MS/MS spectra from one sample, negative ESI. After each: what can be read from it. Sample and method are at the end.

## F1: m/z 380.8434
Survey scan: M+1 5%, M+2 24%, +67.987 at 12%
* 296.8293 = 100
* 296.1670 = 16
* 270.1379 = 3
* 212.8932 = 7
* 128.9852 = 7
Likely inorganic or metal-containing ion. This scan alone may not settle the call. Confidence 0.78. Eluted at 674 s. CE 35.

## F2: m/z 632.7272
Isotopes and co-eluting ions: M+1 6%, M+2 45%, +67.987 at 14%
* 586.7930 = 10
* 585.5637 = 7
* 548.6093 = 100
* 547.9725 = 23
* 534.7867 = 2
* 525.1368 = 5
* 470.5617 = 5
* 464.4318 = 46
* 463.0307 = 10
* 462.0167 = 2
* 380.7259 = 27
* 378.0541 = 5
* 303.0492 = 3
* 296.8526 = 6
Likely inorganic or metal-containing ion. Confidence 0.65. Eluted at 674 s. CE 35.

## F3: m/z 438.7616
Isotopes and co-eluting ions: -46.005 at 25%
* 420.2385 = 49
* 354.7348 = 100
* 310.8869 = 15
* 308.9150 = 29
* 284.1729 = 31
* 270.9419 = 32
Likely inorganic or metal-containing ion. Confidence 0.65. Eluted at 662 s. CE 35.

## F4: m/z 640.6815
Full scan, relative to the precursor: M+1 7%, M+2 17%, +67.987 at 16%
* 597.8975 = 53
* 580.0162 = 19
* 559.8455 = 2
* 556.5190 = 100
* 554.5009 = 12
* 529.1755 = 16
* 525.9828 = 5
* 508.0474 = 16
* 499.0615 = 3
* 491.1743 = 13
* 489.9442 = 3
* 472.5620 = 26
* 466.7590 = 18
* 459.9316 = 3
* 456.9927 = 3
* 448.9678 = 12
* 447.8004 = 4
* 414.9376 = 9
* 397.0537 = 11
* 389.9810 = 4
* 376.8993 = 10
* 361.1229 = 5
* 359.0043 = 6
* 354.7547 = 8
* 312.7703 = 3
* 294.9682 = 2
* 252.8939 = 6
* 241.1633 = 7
Likely inorganic or metal-containing ion. Confidence 0.65. Eluted at 669 s. CE 35.

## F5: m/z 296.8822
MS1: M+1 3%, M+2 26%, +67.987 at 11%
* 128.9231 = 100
Likely inorganic or metal-containing ion. This scan alone may not settle the call. Confidence 0.78. Eluted at 675 s. CE 35.

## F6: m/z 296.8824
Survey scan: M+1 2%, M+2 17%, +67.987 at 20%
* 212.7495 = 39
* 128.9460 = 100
Likely inorganic or metal-containing ion. This scan alone may not settle the call. Confidence 0.78. Eluted at 639 s. CE 35.

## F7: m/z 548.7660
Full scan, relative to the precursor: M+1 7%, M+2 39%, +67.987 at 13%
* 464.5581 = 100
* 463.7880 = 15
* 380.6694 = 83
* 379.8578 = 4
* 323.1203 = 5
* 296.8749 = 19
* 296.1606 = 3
Likely inorganic or metal-containing ion. Confidence 0.65. Eluted at 672 s. CE 35.

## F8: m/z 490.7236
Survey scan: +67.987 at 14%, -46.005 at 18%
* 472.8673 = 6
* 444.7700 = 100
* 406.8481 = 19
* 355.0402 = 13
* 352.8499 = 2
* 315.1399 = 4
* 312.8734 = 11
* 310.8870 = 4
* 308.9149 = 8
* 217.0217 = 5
Likely inorganic or metal-containing ion. Confidence 0.65. Eluted at 662 s. CE 35.

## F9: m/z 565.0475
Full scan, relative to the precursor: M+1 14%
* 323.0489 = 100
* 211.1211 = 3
Tentatively Uridine diphosphate glucose, O=c1nc(O)ccn1C1OC(COP(=O)(O)OP(=O)(O)OC2OC(CO)C(O)C(O)C2O)C(O)C1O or a related isomer (C15H24N2O17P2, [M-H]-). Confidence 0.50. Eluted at 670 s. CE 35.
Possible structures for C15H24N2O17P2 [M-H]- (probability): Uridine diphosphate glucose, O=c1nc(O)ccn1C1OC(COP(=O)(O)OP(=O)(O)OC2OC(CO)C(O)C(O)C2O)C(O)C1O, p=0.47 | O=c1ccn(C2OC(COP(=O)(O)OP(=O)(O)OC3OC(C(O)CO)C(O)C3O)C(O)C2O)c(=O)[nH]1, p=0.04 | none of these, p=0.49
Peak assignments: 323.0489: C6H16N2O11P-

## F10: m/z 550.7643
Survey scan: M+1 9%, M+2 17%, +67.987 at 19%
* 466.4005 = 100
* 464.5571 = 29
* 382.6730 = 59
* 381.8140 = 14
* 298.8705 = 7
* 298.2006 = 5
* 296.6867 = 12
Likely inorganic or metal-containing ion. Confidence 0.65. Eluted at 651 s. CE 35.

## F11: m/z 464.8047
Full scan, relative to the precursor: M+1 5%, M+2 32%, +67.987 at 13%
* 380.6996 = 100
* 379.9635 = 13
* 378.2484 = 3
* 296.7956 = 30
Likely inorganic or metal-containing ion. Confidence 0.65. Eluted at 675 s. CE 35.

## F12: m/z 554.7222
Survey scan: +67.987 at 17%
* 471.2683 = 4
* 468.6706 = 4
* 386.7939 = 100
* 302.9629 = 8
Likely inorganic or metal-containing ion. Confidence 0.65. Eluted at 655 s. CE 35.

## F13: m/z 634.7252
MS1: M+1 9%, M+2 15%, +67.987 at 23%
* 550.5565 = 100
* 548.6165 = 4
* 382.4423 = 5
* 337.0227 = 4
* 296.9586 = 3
Likely inorganic or metal-containing ion. Confidence 0.65. Eluted at 652 s. CE 35.

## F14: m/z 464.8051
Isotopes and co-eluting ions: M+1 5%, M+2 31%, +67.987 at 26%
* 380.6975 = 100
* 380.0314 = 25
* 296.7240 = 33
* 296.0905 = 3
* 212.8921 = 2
Likely inorganic or metal-containing ion. Confidence 0.65. Eluted at 641 s. CE 35.

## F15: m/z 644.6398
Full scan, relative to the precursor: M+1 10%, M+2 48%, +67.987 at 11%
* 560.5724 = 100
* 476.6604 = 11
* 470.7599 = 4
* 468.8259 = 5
Likely inorganic or metal-containing ion. Confidence 0.65. Eluted at 657 s. CE 35.

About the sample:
Listed for the study as a whole: Petroselinum crispum, blank sample
Mass spectrometer: LTQ-FT (Thermo Fisher Scientific)
Sample: tissue: shoot; cultivar: Paramount; organism: Petroselinum crispum; treatment: greenhouse grown
Data set: LC-MS analysis of parsley
Repository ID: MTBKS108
